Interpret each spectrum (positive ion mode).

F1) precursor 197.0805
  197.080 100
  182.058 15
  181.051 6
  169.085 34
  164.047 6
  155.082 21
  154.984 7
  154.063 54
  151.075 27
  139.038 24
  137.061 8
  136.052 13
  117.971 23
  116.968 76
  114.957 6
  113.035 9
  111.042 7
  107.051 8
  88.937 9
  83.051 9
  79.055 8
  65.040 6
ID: Ion C10H13O4+, likely [M+H]+ of C10H12O4; structure open. Elutes at 9.5 min.

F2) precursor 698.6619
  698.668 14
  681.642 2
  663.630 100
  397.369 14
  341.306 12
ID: Tentative composition C43H88NO5+. Elutes at 9.6 min.
Fragment ions: 341.306: C21H41O3+ | 397.369: C25H49O3+ | 663.630: C43H83O4+ (loss of H2O + NH3) | 698.668: precursor

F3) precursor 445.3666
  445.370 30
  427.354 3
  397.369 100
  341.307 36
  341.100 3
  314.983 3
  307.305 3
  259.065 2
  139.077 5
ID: Tentative composition C29H49O3+. Elutes at 9.6 min.

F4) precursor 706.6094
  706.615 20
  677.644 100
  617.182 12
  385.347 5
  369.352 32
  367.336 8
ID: The ion is C47H80NO3+. A better scan would help confirm this. Some main peaks are unassigned, so the spectrum may be mixed. Elutes at 9.8 min.

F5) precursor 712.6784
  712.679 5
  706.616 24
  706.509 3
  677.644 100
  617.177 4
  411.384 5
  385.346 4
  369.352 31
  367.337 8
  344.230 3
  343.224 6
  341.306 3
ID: Precursor loses H2O + NH3 to 677.644. Tentative formulas, best first: C44H90NO5+ (65% of fragment height). Elutes at 9.8 min.

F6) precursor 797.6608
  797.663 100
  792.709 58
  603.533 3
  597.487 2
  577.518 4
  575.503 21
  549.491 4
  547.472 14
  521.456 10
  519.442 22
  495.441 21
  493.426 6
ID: The ion is C49H90NaO6+. Class: Glycerolipids. This ion alone may not settle the call. Elutes at 9.9 min.
Fragment ions: 549.491: C35H65O4+ | 603.533: C37H72NaO4+ | 797.663: precursor

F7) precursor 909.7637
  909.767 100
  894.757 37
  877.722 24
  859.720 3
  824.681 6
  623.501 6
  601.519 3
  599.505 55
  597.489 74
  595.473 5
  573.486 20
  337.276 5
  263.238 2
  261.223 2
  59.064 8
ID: Tentative composition C57H101N2O6+. This ion alone may not settle the call. Elutes at 9.9 min.
Fragment ions: 337.276: C21H37O3+ | 573.486: C32H65N2O6+ | 599.505: C39H67O4+ | 623.501: C36H67N2O6+ | 824.681: C52H90NO6+ (loss of C5H11N) | 877.722: C56H95NO6+• | 909.767: precursor

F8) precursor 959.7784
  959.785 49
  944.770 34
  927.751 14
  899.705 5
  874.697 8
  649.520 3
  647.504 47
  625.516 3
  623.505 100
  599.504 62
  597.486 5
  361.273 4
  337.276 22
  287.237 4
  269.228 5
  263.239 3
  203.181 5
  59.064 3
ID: Tentative composition C61H103N2O6+. This ion alone may not settle the call. Elutes at 9.9 min.
Fragment ions: 203.181: C15H23+ | 269.228: C20H29+ | 287.237: C20H31O+ | 337.276: C21H37O3+ | 874.697: C56H92NO6+ (loss of C5H11N) | 959.785: precursor

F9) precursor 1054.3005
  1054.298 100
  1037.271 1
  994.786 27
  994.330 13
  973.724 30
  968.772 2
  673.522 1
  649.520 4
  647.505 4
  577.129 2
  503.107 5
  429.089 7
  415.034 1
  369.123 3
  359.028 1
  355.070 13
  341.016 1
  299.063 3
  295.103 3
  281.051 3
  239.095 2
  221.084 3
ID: Likely siloxane background ion. A better scan would help confirm this. Elutes at 9.9 min.

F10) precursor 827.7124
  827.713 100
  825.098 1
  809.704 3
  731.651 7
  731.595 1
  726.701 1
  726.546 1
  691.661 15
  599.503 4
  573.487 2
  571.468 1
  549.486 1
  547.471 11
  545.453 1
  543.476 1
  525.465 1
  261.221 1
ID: Tentative composition C53H95O6+. Elutes at 9.9 min.
Fragment ions: 543.476: C36H63O3+ | 547.471: C35H63O4+ | 573.487: C37H65O4+ | 599.503: C39H67O4+ | 691.661: C45H87O4+ | 809.704: C53H93O5+ (loss of H2O) | 827.713: precursor

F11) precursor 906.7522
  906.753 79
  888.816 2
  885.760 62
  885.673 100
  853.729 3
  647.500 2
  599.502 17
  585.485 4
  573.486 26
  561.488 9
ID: The ion is C58H100NO6+. Some main peaks are unassigned, so the spectrum may be mixed. Elutes at 9.9 min.

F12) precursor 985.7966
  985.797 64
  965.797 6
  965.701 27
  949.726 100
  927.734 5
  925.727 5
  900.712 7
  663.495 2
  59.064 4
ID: Tentative composition C63H105N2O6+. This ion alone may not settle the call. Some main peaks are unassigned, so the spectrum may be mixed. Elutes at 10.0 min.

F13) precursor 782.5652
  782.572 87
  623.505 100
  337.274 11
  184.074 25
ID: Tentatively the lipid PC 36:4 (C44H80NO8P, [M+H]+). A better scan would help confirm this. Elutes at 10.0 min.
Fragment ions: 184.074: C5H15NO4P+ | 337.274: C21H37O3+ | 782.572: precursor

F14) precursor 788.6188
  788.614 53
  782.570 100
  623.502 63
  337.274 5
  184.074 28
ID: The ion is C44H87NO8P+. Elutes at 10.0 min.

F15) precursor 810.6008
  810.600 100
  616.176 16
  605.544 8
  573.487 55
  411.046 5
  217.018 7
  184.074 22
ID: Likely the lipid PC 36:1 (C44H86NO8P, [M+Na]+). This ion alone may not settle the call. Elutes at 10.0 min.

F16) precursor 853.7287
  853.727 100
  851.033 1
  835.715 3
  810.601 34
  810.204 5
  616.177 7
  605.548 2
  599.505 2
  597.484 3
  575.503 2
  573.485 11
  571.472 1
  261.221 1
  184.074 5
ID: Tentative composition C55H97O6+. Elutes at 10.0 min.

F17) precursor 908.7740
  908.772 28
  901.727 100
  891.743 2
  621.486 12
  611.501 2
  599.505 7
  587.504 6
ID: The ion is C58H102NO6+. Some main peaks are unassigned, so the spectrum may be mixed. Elutes at 10.0 min.

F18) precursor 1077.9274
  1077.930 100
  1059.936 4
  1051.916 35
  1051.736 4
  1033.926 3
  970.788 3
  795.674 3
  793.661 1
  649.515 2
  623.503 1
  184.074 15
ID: Tentatively the lipid SM 60:4;O3 (C65H125N2O7P, [M+H]+). Elutes at 10.0 min.
Fragment ions: 184.074: C5H15NO4P+ | 795.674: C47H92N2O5P+ | 1051.916: C63H124N2O7P+ (loss of C2H2) | 1077.930: precursor

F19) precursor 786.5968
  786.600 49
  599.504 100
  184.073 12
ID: Tentative composition C44H85NO8P+. A better scan would help confirm this. Elutes at 10.1 min.
Fragment ions: 184.073: C5H15NO4P+ | 786.600: precursor

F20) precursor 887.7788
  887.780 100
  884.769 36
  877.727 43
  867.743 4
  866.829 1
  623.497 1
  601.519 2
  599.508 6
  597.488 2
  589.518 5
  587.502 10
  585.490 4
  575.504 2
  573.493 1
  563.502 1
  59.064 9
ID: Tentative composition C55H103N2O6+. This ion alone may not settle the call. Elutes at 10.2 min.

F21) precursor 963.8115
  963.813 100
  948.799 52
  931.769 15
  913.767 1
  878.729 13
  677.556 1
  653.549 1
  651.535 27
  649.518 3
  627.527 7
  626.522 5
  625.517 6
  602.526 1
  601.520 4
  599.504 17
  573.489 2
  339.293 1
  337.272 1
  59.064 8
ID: Tentative composition C61H107N2O6+. This ion alone may not settle the call. Elutes at 10.2 min.

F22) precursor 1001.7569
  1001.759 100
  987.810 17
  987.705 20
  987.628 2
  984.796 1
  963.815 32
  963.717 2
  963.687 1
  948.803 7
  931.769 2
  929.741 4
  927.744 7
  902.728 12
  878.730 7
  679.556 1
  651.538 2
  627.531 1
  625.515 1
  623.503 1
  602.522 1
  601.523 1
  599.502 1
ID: Tentative composition C65H102NaO6+. This ion alone may not settle the call. Elutes at 10.2 min.

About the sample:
Sample origin: Mus musculus
Material: plasma
Method: QTOF positive mode
Treatment: control diet (maternal)
Time: 10.5 months of age
Title: Metabolomics Workbench ST000779 - GNPS - Lipidomics pilot project for mice exposure to bisphenol A and high fat diets
Keywords: Metabolomics Workbench, ST000779, MS analysis
